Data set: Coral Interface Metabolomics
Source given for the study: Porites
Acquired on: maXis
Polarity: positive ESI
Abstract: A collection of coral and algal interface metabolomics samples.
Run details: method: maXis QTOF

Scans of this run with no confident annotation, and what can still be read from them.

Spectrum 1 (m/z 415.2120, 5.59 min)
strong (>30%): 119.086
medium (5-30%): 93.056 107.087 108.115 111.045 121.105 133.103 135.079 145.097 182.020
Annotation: Best ion formula, uncertain: C24H31O6+.

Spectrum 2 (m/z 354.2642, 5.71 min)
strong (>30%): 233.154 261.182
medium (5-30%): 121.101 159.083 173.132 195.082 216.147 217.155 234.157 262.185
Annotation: Best ion formula, uncertain: C20H36NO4+. Much of the strong signal is not assigned to this ion.

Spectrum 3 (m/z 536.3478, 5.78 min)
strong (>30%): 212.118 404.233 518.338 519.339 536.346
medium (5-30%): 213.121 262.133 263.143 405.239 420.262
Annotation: Neutral losses: H2O to 518.338.
